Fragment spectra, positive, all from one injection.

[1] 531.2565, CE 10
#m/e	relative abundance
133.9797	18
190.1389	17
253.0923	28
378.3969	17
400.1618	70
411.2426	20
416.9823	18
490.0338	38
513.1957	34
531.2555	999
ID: Ion formula C25H35N6O7+; adduct and structure open. A better scan would help confirm this.

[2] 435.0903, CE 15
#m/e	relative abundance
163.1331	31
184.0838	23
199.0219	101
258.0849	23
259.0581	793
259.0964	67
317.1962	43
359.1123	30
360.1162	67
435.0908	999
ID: Likely formula C18H20O11 ([M+Na]+, ion C18H20NaO11+).
Peak assignments: 199.0219 C6H8NaO6+; 259.0581 C12H12NaO5+; 259.0964 C15H15O4+; 435.0908 C18H20NaO11+ (precursor)

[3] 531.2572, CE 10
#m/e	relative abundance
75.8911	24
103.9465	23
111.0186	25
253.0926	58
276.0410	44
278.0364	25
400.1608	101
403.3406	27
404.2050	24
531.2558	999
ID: Ion formula C25H35N6O7+; adduct and structure open. A better scan would help confirm this.

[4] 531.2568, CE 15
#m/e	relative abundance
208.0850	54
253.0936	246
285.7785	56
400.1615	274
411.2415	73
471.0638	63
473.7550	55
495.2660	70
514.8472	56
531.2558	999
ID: Ion formula C25H35N6O7+; adduct and structure open. A better scan would help confirm this.

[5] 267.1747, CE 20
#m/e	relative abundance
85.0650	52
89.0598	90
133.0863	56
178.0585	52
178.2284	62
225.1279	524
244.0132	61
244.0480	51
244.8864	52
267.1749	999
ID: Best ion formula, uncertain: C19H23O+. The call may need more than this one scan.
Peak assignments: 85.0650 C5H9O+; 225.1279 C16H17O+; 267.1749 C19H23O+ (precursor)

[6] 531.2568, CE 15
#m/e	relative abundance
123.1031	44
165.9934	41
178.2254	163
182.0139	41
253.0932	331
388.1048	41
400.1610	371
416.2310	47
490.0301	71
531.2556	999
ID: Likely formula C25H34N6O7 ([M+H]+, ion C25H35N6O7+). Likely class: Polypeptides. A better scan would help confirm this.
Peak assignments: 253.0932 C10H13N4O4+; 400.1610 C19H22N5O5+; 531.2556 C25H35N6O7+ (precursor)

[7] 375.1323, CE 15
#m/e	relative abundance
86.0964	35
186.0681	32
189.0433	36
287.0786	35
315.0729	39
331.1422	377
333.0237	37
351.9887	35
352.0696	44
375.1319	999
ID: Best ion formula, uncertain: C20H20N2NaO4+.
Peak assignments: 86.0964 C5H12N+; 189.0433 C11H6N2Na+; 287.0786 C16H12N2NaO2+; 331.1422 C19H20N2NaO2+; 375.1319 C20H20N2NaO4+ (precursor)

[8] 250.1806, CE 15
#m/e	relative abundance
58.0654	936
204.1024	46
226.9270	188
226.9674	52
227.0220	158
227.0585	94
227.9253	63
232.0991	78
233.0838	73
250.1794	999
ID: Likely formula C15H23NO2 ([M+H]+, ion C15H24NO2+). A better scan would help confirm this.
Chance of each structure for C15H23NO2 [M+H]+: 41% N,O-Desmethyltramadol, CN(C)CC1CCCCC1(O)c1cccc(O)c1; 3% COc1cccc(C2(O)CCCC2CN(C)C)c1; 56% other
Peak assignments: 58.0654 C3H8N+; 250.1794 C15H24NO2+ (precursor)

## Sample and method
Organism listed for the study: Homo sapiens
Dataset: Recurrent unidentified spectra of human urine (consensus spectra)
